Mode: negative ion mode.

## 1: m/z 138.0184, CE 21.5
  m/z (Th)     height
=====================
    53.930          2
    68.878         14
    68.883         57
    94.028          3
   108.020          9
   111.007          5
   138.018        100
Reads as inorganic or metal-containing ion. It comes off at 19.4 min.

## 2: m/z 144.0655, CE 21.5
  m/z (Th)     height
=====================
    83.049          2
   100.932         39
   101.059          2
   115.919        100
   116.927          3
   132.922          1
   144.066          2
Reads as inorganic or metal-containing ion. It comes off at 19.4 min.

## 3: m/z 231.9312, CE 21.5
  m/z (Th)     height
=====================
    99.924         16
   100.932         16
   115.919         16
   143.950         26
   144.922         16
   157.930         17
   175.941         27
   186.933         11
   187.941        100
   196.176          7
Reads as inorganic or metal-containing ion. It comes off at 19.4 min.

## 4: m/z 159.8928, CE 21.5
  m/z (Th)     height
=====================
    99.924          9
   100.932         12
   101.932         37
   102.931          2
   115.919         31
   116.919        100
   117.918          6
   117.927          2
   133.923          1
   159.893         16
Reads as inorganic or metal-containing ion. The spectrum may be mixed. It comes off at 19.4 min.

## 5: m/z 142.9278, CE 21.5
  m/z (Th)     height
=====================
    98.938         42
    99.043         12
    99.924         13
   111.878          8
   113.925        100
Reads as inorganic or metal-containing ion. It comes off at 19.4 min.

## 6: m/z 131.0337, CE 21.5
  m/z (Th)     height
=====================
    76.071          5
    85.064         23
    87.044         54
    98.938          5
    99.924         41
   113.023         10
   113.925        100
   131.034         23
Mass differences fit CO2 to 87.044. The spectrum may be mixed. It comes off at 19.4 min.

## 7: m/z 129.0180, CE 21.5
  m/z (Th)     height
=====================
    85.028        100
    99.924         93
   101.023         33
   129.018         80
Reads as inorganic or metal-containing ion. This scan alone may not settle the call. The spectrum may be mixed. It comes off at 19.4 min.

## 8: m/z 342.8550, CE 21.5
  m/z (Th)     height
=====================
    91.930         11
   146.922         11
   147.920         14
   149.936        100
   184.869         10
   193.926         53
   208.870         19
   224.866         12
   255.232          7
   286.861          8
Reads as inorganic or metal-containing ion. It comes off at 19.5 min.

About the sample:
Organism or sample type: Solanum lycopersicum
Mass spectrometer: Thermo Q Exactive Plus Orbitrap
Material: roots
Method: C30 reversed phase, negative mode
Treatment: control (no waterlogging)
Extract: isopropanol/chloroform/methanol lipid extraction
Strain: Moneymaker
Sample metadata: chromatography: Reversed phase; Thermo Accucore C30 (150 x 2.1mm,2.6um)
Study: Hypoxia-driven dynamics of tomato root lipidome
